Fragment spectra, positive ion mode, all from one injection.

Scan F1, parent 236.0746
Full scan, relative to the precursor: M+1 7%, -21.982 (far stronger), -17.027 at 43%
139.1214,0.045 | 141.0008,0.245 "C6H5O2S+ (loss of C6H9N)" | 183.2211,0.050 | 201.0433,0.057 | 201.0730,0.041 | 219.0483,1.000 "C12H11O2S+ (loss of NH3)"
-> Ion formula probably C12H14NO2S+. Confidence 0.74. Elutes at 557 s. CE 30.

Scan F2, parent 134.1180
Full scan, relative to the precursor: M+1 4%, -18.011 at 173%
72.0810,1.000 "C4H10N+ (loss of C2H6O2)" | 77.7778,0.060 | 87.9356,0.063 | 94.1376,0.062 | 96.2223,0.058
-> C6H16NO2+; most likely C6H15NO2 as [M+H]+. No structure assigned. This scan alone may not settle the call. Confidence 0.83. Elutes at 557 s. CE 30.
Ranked candidates for C6H15NO2 [M+H]+: 2-(2-(Dimethylamino)ethoxy)ethanol, CN(C)CCOCCO: 11%; 2-(3-amino-2-methylpropoxy)ethanol, CC(CN)COCCO: 3%; none of these: 86%

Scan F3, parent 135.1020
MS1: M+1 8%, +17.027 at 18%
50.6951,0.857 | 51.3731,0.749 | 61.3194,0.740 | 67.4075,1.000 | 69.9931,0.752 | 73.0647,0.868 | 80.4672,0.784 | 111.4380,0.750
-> Composition C6H15O3+; not identified further. This scan alone may not settle the call. Much of the strong signal is not assigned to this ion. Elutes at 557 s. CE 30.

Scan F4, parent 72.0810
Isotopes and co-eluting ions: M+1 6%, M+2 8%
55.0546,0.123 "C4H7+ (loss of NH3)" | 57.0576,0.035 | 72.0810,1.000 "C4H10N+ (precursor)"
-> Composition C4H10N+; not identified further. Confidence 1.00. Elutes at 558 s. CE 30.

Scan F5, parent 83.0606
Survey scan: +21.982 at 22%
55.0548,0.007 | 56.0499,0.028 "C3H6N+ (loss of HCN)" | 83.0606,1.000 "C4H7N2+ (precursor)"
-> C4H7N2+; most likely C4H6N2 as [M+H]+. No structure assigned. This scan alone may not settle the call. Confidence 0.86. Elutes at 558 s. CE 30.
Ranked candidates for C4H6N2 [M+H]+: Fomepizole, Cc1cn[nH]c1: 31%; 4-methylimidazole, Cc1cnc[nH]1: 5%; N-methylpyrazole, Cn1cccn1: 3%; 5-methyl-1H-pyrazole, Cc1ccn[nH]1: 3%; 1-Methylimidazole, Cn1ccnc1: 3%; none of these: 55%

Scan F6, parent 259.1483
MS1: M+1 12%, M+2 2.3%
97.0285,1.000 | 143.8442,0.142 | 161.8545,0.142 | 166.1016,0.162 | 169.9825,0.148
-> By mass alone: 97.0285 C5H5O2+. Formula candidates: C12H23N2O2S+ (39% of fragment height). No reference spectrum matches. Elutes at 559 s. CE 30.

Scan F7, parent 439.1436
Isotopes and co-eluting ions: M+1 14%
57.3344,0.013 | 64.4173,0.012 | 73.6654,0.012 | 277.0903,0.551 "C9H18NaO8+" | 439.1438,1.000 "C15H28NaO13+ (precursor)"
-> Ion formula probably C15H28NaO13+. This scan alone may not settle the call. Confidence 0.83. Elutes at 559 s. CE 30.
Ranked candidates for C15H28O13 [M+Na]+: OCC(O)COC1OC(CO)C(OC2OC(CO)C(O)C(O)C2O)C(O)C1O: 21%; OCC(O)COC1OC(C(O)CO)C(O)C1OC1OC(CO)C(O)C(O)C1O: 7%; OCC(O)COC1OC(COC2OC(CO)C(O)C(O)C2O)C(O)C(O)C1O: 4%; OCC(O)COC1OC(CO)C(O)C(O)C1OC1OC(CO)C(O)C(O)C1O: 4%; none of these: 64%

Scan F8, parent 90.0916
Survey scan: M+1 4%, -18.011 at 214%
59.3235,0.832 | 72.0807,1.000 "C4H10N+ (loss of H2O)"
-> C4H12NO+; most likely C4H11NO as [M+H]+. No structure assigned. This scan alone may not settle the call. Confidence 0.86. Elutes at 560 s. CE 30.
Ranked candidates for C4H11NO [M+H]+: Dimethylethanolamine, CN(C)CCO: 37%; 2-(ethylamino)ethanol, CCNCCO: 8%; propan-2-yloxymethanamine, CC(C)OCN: 6%; none of these: 49%

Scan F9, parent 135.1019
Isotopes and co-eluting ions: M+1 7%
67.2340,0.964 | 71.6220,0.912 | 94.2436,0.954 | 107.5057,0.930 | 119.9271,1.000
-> Composition C6H15O3+; not identified further. This scan alone may not settle the call. Much of the strong signal is not assigned to this ion. Elutes at 561 s. CE 30.

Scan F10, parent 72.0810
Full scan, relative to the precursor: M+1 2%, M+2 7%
55.0547,0.105 "C4H7+ (loss of NH3)" | 57.0577,0.030 | 72.0810,1.000 "C4H10N+ (precursor)"
-> Composition C4H10N+; not identified further. Confidence 1.00. Elutes at 561 s. CE 30.

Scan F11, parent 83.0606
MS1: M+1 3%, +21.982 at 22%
55.0544,0.006 | 56.0498,0.010 "C3H6N+ (loss of HCN)" | 83.0606,1.000 "C4H7N2+ (precursor)"
-> C4H7N2+; most likely C4H6N2 as [M+H]+. No structure assigned. Confidence 0.93. Elutes at 562 s. CE 30.
Ranked candidates for C4H6N2 [M+H]+: Fomepizole, Cc1cn[nH]c1: 35%; 4-methylimidazole, Cc1cnc[nH]1: 5%; N-methylpyrazole, Cn1cccn1: 4%; 5-methyl-1H-pyrazole, Cc1ccn[nH]1: 3%; 1-Methylimidazole, Cn1ccnc1: 3%; none of these: 50%

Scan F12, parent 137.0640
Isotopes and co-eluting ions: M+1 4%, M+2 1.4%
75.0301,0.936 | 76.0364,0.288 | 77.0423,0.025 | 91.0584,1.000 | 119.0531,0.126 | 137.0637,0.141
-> Mass differences fit H2O to 119.0531, CH2O2 to 91.0584. No formula scored well. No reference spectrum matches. Elutes at 562 s. CE 30.

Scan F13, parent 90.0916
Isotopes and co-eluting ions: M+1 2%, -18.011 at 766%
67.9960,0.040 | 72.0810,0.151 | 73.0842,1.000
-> C4H12NO+; most likely C4H11NO as [M+H]+. No structure assigned. Much of the strong signal is not assigned to this ion. Elutes at 564 s. CE 30.

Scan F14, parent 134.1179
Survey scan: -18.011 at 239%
59.3786,0.060 | 61.5624,0.061 | 62.6289,0.075 | 72.0809,1.000 "C4H10N+ (loss of C2H6O2)" | 79.6312,0.059 | 101.0230,0.059 | 111.2185,0.061
-> C6H16NO2+; most likely C6H15NO2 as [M+H]+. No structure assigned. This scan alone may not settle the call. Confidence 0.80. Elutes at 564 s. CE 30.
Ranked candidates for C6H15NO2 [M+H]+: 2-(2-(Dimethylamino)ethoxy)ethanol, CN(C)CCOCCO: 12%; 2-(3-amino-2-methylpropoxy)ethanol, CC(CN)COCCO: 3%; none of these: 85%

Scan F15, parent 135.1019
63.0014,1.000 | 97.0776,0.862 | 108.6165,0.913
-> Composition C6H15O3+; not identified further. This scan alone may not settle the call. Much of the strong signal is not assigned to this ion. Elutes at 564 s. CE 30.

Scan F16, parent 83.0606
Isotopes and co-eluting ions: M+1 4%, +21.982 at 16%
55.0546,0.008 | 56.0499,0.027 "C3H6N+ (loss of HCN)" | 83.0606,1.000 "C4H7N2+ (precursor)"
-> C4H7N2+; most likely C4H6N2 as [M+H]+. No structure assigned. This scan alone may not settle the call. Confidence 0.86. Elutes at 565 s. CE 30.
Ranked candidates for C4H6N2 [M+H]+: Fomepizole, Cc1cn[nH]c1: 31%; 4-methylimidazole, Cc1cnc[nH]1: 5%; N-methylpyrazole, Cn1cccn1: 3%; 5-methyl-1H-pyrazole, Cc1ccn[nH]1: 3%; 1-Methylimidazole, Cn1ccnc1: 3%; none of these: 55%

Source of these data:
Species: Homo sapiens
MS platform: Thermo Q Exactive Plus Orbitrap
Sample: material: jejunum lumen supernatant; method: HILIC, positive mode; time: time point 1; factor: Time point 1
Title: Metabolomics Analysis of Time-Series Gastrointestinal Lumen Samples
